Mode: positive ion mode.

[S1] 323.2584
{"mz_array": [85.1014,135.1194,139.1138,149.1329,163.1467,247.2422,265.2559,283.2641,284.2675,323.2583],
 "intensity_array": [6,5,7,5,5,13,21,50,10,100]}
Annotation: Ion formula probably C18H36NaO3+. tR 8.5 min.
Peaks: 323.2583: C18H36NaO3+ (precursor); 283.2641: C18H35O2+ (loss of HNaO); 149.1329: C11H17+ (loss of C7H19NaO3); 85.1014: C6H13+

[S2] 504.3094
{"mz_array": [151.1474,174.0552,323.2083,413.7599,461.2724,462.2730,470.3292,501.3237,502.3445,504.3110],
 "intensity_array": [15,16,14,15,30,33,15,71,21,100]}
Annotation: Composition C23H48NNaO7P+; not identified further. This scan alone may not settle the call. tR 8.4 min.

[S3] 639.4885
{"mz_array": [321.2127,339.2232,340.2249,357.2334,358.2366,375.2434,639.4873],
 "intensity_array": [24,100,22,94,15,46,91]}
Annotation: Ion formula probably C36H67N2O7+. The call may need more than this one scan. tR 8.5 min.

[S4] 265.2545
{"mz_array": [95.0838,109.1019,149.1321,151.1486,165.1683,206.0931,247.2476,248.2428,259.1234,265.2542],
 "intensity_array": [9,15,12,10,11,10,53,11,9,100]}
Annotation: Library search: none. Formula: undetermined. By mass alone: 151.1486 C11H19+, 109.1019 C8H13+. tR 8.5 min.

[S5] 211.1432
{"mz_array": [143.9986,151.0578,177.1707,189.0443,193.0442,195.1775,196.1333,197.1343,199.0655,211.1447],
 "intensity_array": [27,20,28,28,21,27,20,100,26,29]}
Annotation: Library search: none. Formula: undetermined. tR 8.6 min.

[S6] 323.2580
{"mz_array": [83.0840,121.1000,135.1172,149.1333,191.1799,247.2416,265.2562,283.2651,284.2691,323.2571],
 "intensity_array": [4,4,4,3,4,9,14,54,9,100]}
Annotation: Ion formula probably C18H36NaO3+. tR 8.5 min.
Peaks: 323.2571: C18H36NaO3+ (precursor); 283.2651: C18H35O2+ (loss of HNaO); 149.1333: C11H17+ (loss of C7H19NaO3); 135.1172: C10H15+ (loss of C8H21NaO3); 83.0840: C6H11+

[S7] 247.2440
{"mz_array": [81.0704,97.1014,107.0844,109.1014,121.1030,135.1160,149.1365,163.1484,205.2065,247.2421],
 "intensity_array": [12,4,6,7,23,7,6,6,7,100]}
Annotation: Composition C18H31+; not identified further. This scan alone may not settle the call. tR 8.5 min.

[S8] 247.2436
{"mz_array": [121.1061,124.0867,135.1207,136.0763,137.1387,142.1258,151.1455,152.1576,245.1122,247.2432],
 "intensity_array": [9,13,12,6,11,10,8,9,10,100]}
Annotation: Ion formula probably C18H31+. This scan alone may not settle the call. tR 8.6 min.

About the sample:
Source: Mus musculus
Acquired on: maXis
Method: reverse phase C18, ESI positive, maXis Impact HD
Time: 6 months
Health: NASH, obese, no b or t cells
Strain: C57Bl/6
Antibiotics: none
Material: feces
Extract: ethanol-water (9:1)
Treatment: high-fat diet
Study: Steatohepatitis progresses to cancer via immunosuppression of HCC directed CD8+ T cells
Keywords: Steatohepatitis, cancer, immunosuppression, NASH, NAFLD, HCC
